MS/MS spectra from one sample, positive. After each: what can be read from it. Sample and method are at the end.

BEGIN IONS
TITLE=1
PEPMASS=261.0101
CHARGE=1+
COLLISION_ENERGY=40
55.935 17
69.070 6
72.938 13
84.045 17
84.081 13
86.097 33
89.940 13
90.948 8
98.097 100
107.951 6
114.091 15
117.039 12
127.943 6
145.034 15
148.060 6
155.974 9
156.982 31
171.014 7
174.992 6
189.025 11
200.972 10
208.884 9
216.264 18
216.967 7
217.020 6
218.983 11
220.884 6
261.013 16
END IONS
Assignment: No annotation. The spectrum may be mixed. RT = 140 s

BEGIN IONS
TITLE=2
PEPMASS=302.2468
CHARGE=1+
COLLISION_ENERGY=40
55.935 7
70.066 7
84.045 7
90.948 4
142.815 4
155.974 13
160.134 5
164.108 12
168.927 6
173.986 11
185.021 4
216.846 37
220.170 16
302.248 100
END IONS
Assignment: Ion formula probably C20H32NO+. This scan alone may not settle the call. RT = 139 s

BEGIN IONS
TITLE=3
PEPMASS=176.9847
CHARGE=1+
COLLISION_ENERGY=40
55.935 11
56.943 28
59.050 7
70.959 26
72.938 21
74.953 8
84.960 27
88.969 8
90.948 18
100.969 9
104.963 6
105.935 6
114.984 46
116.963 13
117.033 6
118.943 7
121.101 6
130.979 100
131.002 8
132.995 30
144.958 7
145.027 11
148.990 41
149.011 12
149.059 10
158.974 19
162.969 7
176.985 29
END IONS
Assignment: Reads as inorganic or metal-containing ion. (p = 0.80). RT = 141 s

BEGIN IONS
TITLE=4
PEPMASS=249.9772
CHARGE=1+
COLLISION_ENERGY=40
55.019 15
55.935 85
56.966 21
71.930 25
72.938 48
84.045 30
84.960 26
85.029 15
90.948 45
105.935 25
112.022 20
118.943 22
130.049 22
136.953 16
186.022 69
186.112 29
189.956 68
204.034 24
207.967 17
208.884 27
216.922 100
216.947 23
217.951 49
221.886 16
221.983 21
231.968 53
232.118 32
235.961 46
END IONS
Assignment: Reads as inorganic or metal-containing ion. (p = 0.65). RT = 139 s

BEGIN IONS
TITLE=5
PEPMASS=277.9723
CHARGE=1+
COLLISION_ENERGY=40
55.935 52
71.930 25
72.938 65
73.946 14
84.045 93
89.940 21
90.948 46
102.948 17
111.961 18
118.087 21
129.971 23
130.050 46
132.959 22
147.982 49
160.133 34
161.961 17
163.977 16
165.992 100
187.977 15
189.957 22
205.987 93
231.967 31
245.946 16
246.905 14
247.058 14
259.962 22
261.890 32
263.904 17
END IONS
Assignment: Reads as inorganic or metal-containing ion. (p = 0.80). RT = 140 s

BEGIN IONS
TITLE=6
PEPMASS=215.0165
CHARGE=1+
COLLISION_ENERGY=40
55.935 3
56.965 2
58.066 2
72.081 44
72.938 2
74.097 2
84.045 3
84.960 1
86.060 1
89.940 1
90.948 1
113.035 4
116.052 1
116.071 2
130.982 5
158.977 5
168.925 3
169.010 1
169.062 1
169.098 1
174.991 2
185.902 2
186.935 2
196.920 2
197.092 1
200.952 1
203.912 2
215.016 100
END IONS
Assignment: The ion is C6H8NaO7+. This scan alone may not settle the call. RT = 140 s

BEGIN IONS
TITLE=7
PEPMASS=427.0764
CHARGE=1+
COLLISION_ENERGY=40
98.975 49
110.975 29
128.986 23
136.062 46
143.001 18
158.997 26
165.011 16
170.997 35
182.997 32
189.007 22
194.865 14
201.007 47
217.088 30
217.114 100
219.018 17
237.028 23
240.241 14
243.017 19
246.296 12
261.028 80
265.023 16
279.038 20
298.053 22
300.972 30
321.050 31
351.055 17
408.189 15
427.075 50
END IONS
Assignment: Unassigned. RT = 140 s

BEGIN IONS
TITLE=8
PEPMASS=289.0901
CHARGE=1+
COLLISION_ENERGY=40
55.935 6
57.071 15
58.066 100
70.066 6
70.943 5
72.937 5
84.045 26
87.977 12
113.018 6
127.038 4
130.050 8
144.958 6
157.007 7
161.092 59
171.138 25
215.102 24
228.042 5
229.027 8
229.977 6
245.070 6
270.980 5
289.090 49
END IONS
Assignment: Low-mass fragments fit 130.050 C5H8NO3+, 84.045 C4H6NO+, 70.066 C4H8N+, 58.066 C3H8N+, 57.071 C4H9+. The spectrum may be mixed. RT = 140 s

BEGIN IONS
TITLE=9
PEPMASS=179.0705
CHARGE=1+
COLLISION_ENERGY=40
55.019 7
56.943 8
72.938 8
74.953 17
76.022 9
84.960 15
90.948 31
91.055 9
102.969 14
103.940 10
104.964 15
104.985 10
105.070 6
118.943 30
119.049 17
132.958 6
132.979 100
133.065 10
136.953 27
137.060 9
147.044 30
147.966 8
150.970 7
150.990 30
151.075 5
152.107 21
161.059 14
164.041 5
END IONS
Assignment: Precursor loses CH4O to 147.044. Low-mass fragments fit 105.070 C8H9+, 91.055 C7H7+, 55.019 C3H3O+. The spectrum may be mixed. RT = 139 s

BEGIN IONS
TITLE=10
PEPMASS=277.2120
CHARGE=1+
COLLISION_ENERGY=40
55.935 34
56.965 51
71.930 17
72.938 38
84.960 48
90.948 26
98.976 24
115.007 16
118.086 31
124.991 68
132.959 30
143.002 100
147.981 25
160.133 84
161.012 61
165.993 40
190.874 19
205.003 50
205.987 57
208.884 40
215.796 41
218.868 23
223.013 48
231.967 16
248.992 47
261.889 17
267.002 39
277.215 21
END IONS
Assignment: Low-mass fragments fit 118.086 C5H12NO2+. The spectrum may be mixed. RT = 139 s

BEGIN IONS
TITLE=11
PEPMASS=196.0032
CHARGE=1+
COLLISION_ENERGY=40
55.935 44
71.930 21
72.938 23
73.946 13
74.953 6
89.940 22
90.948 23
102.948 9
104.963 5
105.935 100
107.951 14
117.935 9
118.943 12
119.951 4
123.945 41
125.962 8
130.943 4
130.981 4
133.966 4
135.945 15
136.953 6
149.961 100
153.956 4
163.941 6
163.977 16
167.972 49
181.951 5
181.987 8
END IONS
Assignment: Reads as inorganic or metal-containing ion. (p = 0.80). RT = 140 s

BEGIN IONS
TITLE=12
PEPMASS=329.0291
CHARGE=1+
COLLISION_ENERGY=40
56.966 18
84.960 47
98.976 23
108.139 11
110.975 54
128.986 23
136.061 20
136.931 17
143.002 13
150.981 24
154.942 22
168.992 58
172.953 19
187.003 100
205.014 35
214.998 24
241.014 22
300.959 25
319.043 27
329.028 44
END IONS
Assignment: Probably not a sample metabolite as such: calcium adduct ion, CaC10H13N2O8+. (p = 0.76). RT = 138 s

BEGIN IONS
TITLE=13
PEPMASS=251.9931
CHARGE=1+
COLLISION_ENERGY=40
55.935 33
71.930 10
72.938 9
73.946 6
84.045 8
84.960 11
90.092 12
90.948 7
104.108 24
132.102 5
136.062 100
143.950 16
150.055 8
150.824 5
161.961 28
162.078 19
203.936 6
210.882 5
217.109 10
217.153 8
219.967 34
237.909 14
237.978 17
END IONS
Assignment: Reads as inorganic or metal-containing ion. (p = 0.80) The spectrum may be mixed. RT = 139 s

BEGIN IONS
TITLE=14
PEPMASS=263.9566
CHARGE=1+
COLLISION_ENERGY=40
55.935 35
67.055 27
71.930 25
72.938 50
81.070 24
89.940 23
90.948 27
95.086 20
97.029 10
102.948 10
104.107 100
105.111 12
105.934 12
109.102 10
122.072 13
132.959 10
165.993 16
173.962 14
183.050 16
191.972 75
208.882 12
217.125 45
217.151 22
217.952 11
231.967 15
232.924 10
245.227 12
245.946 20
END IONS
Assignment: Reads as inorganic or metal-containing ion. (p = 0.80) The spectrum may be mixed. RT = 139 s

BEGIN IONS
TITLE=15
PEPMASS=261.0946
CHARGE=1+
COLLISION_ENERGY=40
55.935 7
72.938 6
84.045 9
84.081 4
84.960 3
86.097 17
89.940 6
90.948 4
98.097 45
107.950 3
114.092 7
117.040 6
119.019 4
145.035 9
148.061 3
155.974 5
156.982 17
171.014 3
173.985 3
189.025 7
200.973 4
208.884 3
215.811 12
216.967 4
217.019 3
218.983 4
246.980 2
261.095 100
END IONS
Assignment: Low-mass fragments fit 114.092 C6H12NO+, 98.097 C6H12N+, 86.097 C5H12N+, 84.081 C5H10N+, 84.045 C4H6NO+. The spectrum may be mixed. RT = 140 s

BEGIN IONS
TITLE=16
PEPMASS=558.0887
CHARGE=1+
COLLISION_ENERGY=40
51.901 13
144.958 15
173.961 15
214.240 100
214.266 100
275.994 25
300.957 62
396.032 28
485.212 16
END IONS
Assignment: Reads as inorganic or metal-containing ion. This scan alone may not settle the call. (p = 0.78). RT = 140 s

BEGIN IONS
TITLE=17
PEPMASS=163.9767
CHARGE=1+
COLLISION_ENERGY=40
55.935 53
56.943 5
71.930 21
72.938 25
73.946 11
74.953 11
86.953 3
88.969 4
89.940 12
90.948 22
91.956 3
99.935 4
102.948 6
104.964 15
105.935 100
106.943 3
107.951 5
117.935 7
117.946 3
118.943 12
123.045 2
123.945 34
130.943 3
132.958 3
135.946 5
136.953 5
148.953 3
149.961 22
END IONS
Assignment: Reads as inorganic or metal-containing ion. (p = 0.80). RT = 140 s

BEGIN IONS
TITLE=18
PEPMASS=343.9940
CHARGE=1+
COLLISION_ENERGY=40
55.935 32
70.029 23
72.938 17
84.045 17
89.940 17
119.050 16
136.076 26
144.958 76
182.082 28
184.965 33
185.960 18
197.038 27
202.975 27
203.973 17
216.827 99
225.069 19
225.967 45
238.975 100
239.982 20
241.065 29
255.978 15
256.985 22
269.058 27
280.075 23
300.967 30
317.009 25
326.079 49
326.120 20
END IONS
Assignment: Probably not a sample metabolite as such: iron adduct ion, FeC10H12N2O8+. (p = 0.67) The spectrum may be mixed. RT = 139 s

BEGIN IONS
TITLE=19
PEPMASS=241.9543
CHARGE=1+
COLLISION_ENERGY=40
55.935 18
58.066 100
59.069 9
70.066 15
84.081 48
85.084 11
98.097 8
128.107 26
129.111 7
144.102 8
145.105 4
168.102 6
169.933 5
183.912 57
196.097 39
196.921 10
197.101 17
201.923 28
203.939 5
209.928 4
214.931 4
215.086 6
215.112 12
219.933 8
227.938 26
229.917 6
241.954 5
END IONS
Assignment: Probably not a sample metabolite as such: iron adduct ion, FeC4H10O6S+. (p = 0.90) The spectrum may be mixed. RT = 140 s

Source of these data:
Organism or sample type: Triticum aestivum
Instrument: Thermo Q Exactive HF-X Orbitrap
Method: positive polarity, C18
Strain: Zhoumai 22
Extract: 80% methanol
Material: grain
This injection: chromatography: Reversed phase; Thermo Hypersil GOLD C18 (100 x 2.1mm, 1.9um); cultivar: ZM22
Dataset: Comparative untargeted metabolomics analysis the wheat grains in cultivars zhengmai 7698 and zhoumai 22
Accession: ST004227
